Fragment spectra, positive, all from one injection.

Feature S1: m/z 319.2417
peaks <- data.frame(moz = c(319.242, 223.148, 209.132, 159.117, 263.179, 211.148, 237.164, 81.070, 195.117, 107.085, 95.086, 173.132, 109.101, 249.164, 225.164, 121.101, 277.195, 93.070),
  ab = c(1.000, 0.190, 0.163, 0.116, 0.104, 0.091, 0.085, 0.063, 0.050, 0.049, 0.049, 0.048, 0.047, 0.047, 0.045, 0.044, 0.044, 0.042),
  assignment = c("precursor", "C17H19+ (C7H12 lost)", "C16H17+ (C8H14 lost)", "C12H15+ (C12H16 lost)", "C20H23+ (C4H8 lost)", "C16H19+ (C8H12 lost)", "C18H21+ (C6H10 lost)", "C6H9+", "C15H15+ (C9H16 lost)", "C8H11+", "C7H11+", "C13H17+ (C11H14 lost)", "C8H13+", "C19H21+ (C5H10 lost)", "C17H21+ (C7H10 lost)", "C9H13+ (C15H18 lost)", "C21H25+ (C3H6 lost)", "C7H9+"))
-> Ion formula probably C24H31+. Estimated probability 0.77. Retention time: 4.6 min.

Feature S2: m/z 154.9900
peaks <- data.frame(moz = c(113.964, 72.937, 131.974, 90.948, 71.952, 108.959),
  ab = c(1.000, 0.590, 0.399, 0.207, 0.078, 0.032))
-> Reads as inorganic or metal-containing ion. Estimated probability 0.80. Retention time: 3.9 min.

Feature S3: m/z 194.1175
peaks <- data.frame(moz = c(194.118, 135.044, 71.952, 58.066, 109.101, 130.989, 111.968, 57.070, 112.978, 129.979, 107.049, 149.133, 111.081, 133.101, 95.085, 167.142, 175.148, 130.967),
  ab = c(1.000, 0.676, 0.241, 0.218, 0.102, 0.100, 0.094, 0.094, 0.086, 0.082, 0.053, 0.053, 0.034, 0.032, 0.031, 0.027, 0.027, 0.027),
  assignment = c("precursor", "C8H7O2+ (C3H9N lost)", NA, "C3H8N+ (C8H8O2 lost)", "C8H13+ (C3H3NO2 lost)", NA, NA, "C4H9+ (C7H7NO2 lost)", NA, NA, "C7H7O+ (C4H9NO lost)", NA, "C7H11O+ (C4H5NO lost)", "C10H13+ (CH3NO2 lost)", "C7H11+ (C4H5NO2 lost)", NA, NA, NA))
-> C11H16NO2+; most likely C11H16NO2 as [M]+. No structure assigned. Estimated probability 0.79. Retention time: 4.8 min.
Ranked candidates for C11H16NO2 [M]+: (4-carboxyphenyl)methyl-trimethylazanium, C[N+](C)(C)Cc1ccc(C(=O)O)cc1 0.48 | (3-carboxyphenyl)methyl-trimethylazanium, C[N+](C)(C)Cc1cccc(C(=O)O)c1 0.03 | other 0.49

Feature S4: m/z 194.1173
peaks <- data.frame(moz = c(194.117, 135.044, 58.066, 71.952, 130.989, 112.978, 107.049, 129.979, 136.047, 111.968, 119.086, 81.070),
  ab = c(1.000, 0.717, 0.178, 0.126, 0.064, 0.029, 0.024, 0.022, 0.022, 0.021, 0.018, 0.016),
  assignment = c("precursor", "C8H7O2+ (C3H9N lost)", "C3H8N+ (C8H8O2 lost)", NA, NA, NA, NA, NA, NA, NA, NA, NA))
-> C11H16NO2+; most likely C11H16NO2 as [M]+. No structure assigned. Estimated probability 0.81. Retention time: 4.4 min.
Ranked candidates for C11H16NO2 [M]+: (4-carboxyphenyl)methyl-trimethylazanium, C[N+](C)(C)Cc1ccc(C(=O)O)cc1 0.48 | (3-carboxyphenyl)methyl-trimethylazanium, C[N+](C)(C)Cc1cccc(C(=O)O)c1 0.03 | other 0.49

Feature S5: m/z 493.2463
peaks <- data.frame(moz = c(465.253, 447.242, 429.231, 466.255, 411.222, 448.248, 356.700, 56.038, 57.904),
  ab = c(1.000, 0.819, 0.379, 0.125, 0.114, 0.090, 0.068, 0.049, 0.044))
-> Neutral losses: CO to 465.253, CH2O2 to 447.242, CH2O2 + H2O to 429.231. Formula candidates: C23H43O7P2+, score 0.11. Retention time: 4.7 min.

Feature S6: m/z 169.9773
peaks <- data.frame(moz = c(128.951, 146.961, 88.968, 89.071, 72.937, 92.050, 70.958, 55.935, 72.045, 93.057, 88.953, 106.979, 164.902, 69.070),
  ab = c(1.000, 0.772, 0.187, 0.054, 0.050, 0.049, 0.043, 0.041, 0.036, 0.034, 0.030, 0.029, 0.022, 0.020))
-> Reads as inorganic or metal-containing ion. Estimated probability 0.80. Retention time: 4.9 min.

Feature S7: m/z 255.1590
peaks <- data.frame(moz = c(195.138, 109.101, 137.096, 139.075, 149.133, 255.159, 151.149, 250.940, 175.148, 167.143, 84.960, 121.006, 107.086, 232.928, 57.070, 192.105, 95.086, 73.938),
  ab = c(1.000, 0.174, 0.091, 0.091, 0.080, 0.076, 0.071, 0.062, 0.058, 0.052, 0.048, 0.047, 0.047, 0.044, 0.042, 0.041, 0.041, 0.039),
  assignment = c("C12H19O2+ (C2H4O2 lost)", "C8H13+ (C6H10O4 lost)", "C9H13O+ (C5H10O3 lost)", "C8H11O2+ (C6H12O2 lost)", "C11H17+ (C3H6O4 lost)", "precursor", "C11H19+ (C3H4O4 lost)", NA, "C13H19+ (CH4O4 lost)", "C11H19O+ (C3H4O3 lost)", NA, NA, "C8H11+ (C6H12O4 lost)", NA, "C4H9+ (C10H14O4 lost)", NA, "C7H11+ (C7H12O4 lost)", NA))
-> C14H23O4+; most likely C14H22O4 as [M+H]+. No structure assigned. Estimated probability 0.88. Retention time: 4.8 min.

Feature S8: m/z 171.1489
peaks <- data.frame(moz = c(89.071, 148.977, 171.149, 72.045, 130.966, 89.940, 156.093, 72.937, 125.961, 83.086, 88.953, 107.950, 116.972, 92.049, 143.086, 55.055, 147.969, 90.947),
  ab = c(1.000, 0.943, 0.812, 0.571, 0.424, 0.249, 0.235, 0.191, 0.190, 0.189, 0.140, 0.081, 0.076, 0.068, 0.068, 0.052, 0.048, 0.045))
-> [M+H]+ of C9H18N2O; best candidate, uncertain: 3-Cyclohexyl-1,1-dimethylurea, CN(C)C(=O)NC1CCCCC1. Retention time: 5.4 min.

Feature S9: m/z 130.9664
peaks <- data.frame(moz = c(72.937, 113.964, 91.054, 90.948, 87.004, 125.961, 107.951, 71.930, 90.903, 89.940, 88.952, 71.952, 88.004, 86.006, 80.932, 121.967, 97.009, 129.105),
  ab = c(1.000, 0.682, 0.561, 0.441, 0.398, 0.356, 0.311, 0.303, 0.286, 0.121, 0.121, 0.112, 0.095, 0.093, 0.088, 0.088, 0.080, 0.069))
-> Reads as inorganic or metal-containing ion. Estimated probability 0.80. Retention time: 5.1 min.

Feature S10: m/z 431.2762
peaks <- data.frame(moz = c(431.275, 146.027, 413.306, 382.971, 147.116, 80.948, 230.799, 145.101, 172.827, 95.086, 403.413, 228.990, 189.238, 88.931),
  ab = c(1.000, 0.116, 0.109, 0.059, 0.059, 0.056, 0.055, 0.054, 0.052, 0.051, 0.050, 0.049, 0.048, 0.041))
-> Ion formula probably C24H40NaO5+. A better scan would help confirm this. Retention time: 4.3 min.

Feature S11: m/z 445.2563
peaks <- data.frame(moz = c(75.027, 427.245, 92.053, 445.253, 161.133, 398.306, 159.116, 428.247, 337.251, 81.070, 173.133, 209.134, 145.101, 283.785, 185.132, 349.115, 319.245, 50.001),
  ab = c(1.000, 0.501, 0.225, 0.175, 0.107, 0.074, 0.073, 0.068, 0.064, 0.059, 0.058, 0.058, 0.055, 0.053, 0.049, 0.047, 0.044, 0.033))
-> Ion formula probably C24H38NaO6+. A better scan would help confirm this. Much of the strong signal is not assigned to this ion. Retention time: 4.8 min.

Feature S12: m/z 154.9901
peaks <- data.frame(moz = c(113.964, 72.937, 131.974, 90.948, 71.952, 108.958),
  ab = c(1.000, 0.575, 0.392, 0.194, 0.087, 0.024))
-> Reads as inorganic or metal-containing ion. Estimated probability 0.80. Retention time: 4.4 min.

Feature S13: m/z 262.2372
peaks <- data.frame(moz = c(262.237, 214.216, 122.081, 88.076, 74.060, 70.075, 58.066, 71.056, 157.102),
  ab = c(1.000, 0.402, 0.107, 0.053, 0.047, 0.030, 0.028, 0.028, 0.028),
  assignment = c("precursor", "C13H28NO+ (CH4O2 lost)", "C4H12NO3+ (C10H20 lost)", "C4H10NO+ (C10H22O2 lost)", "C3H8NO+ (C11H24O2 lost)", NA, "C3H8N+", NA, NA))
-> Tentatively N,N-bis(2-hydroxyethyl)decan-1-amine oxide, CCCCCCCCCC[N+]([O-])(CCO)CCO or a related isomer (C14H31NO3, [M+H]+). Estimated probability 0.63. Retention time: 4.4 min.
Ranked candidates for C14H31NO3 [M+H]+: N,N-bis(2-hydroxyethyl)decan-1-amine oxide, CCCCCCCCCC[N+]([O-])(CCO)CCO 0.63 | other 0.37

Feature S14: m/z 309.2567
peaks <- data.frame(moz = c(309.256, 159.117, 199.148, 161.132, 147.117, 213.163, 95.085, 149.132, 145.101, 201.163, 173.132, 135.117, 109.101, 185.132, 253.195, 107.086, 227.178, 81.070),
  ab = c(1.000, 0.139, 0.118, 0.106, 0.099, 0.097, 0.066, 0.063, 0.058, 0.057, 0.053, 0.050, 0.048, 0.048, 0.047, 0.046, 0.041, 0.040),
  assignment = c("precursor", "C12H15+ (C11H18 lost)", "C15H19+ (C8H14 lost)", "C12H17+ (C11H16 lost)", "C11H15+ (C12H18 lost)", "C16H21+ (C7H12 lost)", "C7H11+", "C11H17+ (C12H16 lost)", "C11H13+ (C12H20 lost)", NA, "C13H17+ (C10H16 lost)", "C10H15+ (C13H18 lost)", "C8H13+", "C14H17+ (C9H16 lost)", "C19H25+ (C4H8 lost)", "C8H11+", "C17H23+ (C6H10 lost)", "C6H9+"))
-> Ion formula probably C23H33+. Another ion of the same compound would help confirm this. Estimated probability 0.88. Retention time: 4.5 min.

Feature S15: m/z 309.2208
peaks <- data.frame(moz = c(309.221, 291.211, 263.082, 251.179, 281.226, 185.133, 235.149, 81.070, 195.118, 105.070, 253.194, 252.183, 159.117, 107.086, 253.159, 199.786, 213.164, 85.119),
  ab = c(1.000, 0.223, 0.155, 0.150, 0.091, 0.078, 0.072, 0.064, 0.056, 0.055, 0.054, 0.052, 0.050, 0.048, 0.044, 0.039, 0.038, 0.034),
  assignment = c("precursor", "C22H27+ (H2O lost)", NA, "C19H23+ (C3H6O lost)", "C21H29+ (CO lost)", "C14H17+ (C8H12O lost)", "C18H19+ (C4H10O lost)", "C6H9+", NA, "C8H9+", "C19H25+ (C3H4O lost)", NA, "C12H15+ (C10H14O lost)", "C8H11+", "C18H21O+ (C4H8 lost)", NA, "C16H21+ (C6H8O lost)", NA))
-> Ion formula probably C22H29O+. Estimated probability 0.78. Retention time: 4.0 min.

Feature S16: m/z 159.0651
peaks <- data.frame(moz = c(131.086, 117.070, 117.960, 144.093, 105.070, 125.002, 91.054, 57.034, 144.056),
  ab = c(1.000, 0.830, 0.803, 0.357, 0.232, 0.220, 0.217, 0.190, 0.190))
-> Ion formula probably C7H11O4+. A better scan would help confirm this. Retention time: 4.2 min.

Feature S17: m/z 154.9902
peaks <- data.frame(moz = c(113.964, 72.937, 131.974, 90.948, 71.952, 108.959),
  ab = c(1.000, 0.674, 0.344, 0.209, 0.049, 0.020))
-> Reads as inorganic or metal-containing ion. Estimated probability 0.80. Retention time: 4.9 min.

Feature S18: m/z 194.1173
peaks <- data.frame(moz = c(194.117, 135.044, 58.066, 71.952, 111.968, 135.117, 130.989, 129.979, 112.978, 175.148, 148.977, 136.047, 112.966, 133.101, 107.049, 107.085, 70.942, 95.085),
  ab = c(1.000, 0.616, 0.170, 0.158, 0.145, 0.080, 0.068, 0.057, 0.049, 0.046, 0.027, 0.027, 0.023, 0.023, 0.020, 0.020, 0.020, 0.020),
  assignment = c("precursor", "C8H7O2+ (C3H9N lost)", "C3H8N+ (C8H8O2 lost)", NA, NA, "C10H15+ (CHNO2 lost)", NA, NA, NA, NA, NA, NA, NA, NA, NA, NA, NA, NA))
-> C11H16NO2+; most likely C11H16NO2 as [M]+. No structure assigned. Estimated probability 0.79. Retention time: 5.2 min.
Ranked candidates for C11H16NO2 [M]+: (4-carboxyphenyl)methyl-trimethylazanium, C[N+](C)(C)Cc1ccc(C(=O)O)cc1 0.48 | (3-carboxyphenyl)methyl-trimethylazanium, C[N+](C)(C)Cc1cccc(C(=O)O)c1 0.03 | other 0.49

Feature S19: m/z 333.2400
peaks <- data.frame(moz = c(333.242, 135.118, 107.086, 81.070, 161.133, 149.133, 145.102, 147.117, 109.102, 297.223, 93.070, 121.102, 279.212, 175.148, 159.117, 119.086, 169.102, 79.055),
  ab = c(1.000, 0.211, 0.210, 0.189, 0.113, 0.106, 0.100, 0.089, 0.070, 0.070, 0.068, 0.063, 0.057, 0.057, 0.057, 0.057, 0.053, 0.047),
  assignment = c("precursor", NA, "C8H11+", "C6H9+", "C12H17+ (C9H16O3 lost)", "C11H17+ (C10H16O3 lost)", "C11H13+ (C10H20O3 lost)", "C11H15+ (C10H18O3 lost)", "C8H13+", NA, "C7H9+", "C9H13+", NA, "C13H19+ (C8H14O3 lost)", "C12H15+ (C9H18O3 lost)", "C9H11+", "C13H13+ (C8H20O3 lost)", "C6H7+"))
-> C21H33O3+; most likely C21H32O3 as [M+H]+. No structure assigned. Class: Steroids and steroid derivatives. Estimated probability 0.89. Retention time: 4.2 min.
Ranked candidates for C21H32O3 [M+H]+: CC12CCC(O)CC1CCC1C2CCC2(C)C(=CC=O)CCC12O 0.09 | CC12CCC3C(CCC4CC(O)CCC43C)C1CC=C2C(=O)CO (in silico) 0.07 | CC(=O)C1=CC(O)C2C3CCC4CC(O)CCC4(C)C3CCC12C 0.06 | Alfaxalone, CC(=O)C1CCC2C3CCC4CC(O)CCC4(C)C3C(=O)CC12C 0.06 | CC(=O)C12OC1CC1C3CCC4CC(O)CCC4(C)C3CCC12C 0.03 | other 0.69

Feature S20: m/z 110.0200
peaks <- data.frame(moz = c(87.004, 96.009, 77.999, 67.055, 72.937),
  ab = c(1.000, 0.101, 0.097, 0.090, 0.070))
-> Reads as magnesium adduct ion (MgC2H4N3O+). A better scan would help confirm this. Estimated probability 0.90. Retention time: 5.0 min.

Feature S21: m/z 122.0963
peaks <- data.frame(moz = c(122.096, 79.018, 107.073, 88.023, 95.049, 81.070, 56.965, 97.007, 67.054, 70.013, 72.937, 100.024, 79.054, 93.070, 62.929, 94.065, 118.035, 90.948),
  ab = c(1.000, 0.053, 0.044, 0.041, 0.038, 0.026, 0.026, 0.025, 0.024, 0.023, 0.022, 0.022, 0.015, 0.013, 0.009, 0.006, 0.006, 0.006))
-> Composition C8H12N+; not identified further. Retention time: 4.2 min.

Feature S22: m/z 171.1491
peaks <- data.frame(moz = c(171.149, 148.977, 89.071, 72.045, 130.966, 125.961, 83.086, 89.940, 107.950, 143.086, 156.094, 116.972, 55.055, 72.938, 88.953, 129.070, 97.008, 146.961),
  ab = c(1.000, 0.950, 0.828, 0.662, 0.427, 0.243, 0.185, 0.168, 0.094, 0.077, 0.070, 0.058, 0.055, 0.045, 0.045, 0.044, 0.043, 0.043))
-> Ion formula probably C9H19N2O+. Retention time: 4.8 min.

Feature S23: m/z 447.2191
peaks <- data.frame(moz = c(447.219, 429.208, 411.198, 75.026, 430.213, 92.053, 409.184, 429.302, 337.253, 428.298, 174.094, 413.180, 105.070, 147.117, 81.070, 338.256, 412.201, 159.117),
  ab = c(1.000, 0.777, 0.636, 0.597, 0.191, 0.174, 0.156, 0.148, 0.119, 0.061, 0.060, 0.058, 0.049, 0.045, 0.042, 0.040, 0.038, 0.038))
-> Neutral losses: H2O to 429.208, 2 H2O to 411.198. By mass alone: 147.117 C11H15+, 105.070 C8H9+, 81.070 C6H9+. Formula candidates: C25H35O5S+, score 0.39. Retention time: 5.1 min.

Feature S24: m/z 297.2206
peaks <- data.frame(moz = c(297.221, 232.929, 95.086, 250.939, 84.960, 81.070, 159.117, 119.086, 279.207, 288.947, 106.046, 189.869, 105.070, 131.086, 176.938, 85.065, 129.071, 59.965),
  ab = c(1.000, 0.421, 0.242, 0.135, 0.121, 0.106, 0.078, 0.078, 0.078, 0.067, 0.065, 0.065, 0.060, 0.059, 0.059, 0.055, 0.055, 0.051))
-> Ion formula probably C21H29O+. A better scan would help confirm this. Retention time: 4.4 min.

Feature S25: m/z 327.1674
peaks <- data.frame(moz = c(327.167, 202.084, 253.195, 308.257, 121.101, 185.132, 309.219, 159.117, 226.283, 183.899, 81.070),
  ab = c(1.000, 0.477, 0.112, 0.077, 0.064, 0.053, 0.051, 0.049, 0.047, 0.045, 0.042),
  assignment = c("precursor", "C10H13NNaO2+ (C7H11NO lost)", NA, NA, "C9H13+", "C14H17+ (C3H7N2NaO3 lost)", NA, "C12H15+ (C5H9N2NaO3 lost)", NA, NA, "C6H9+"))
-> Ion formula probably C17H24N2NaO3+. Estimated probability 0.62. Retention time: 3.9 min.
Ranked candidates for C17H24N2O3 [M+Na]+: methyl (2S)-2-(cyclohexylcarbamoylamino)-3-phenylpropanoate, COC(=O)C(Cc1ccccc1)NC(=O)NC1CCCCC1 0.10 | COC(=O)C(Cc1ccccc1)NC(=O)C1(N)CCCCC1 0.06 | other 0.84

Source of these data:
Species: Rattus
Mass spectrometer: Q Exactive
Preparation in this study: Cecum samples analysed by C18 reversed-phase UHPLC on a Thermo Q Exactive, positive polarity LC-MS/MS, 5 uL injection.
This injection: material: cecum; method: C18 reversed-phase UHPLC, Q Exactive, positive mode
Title: SEED - Rat Cecum
Repository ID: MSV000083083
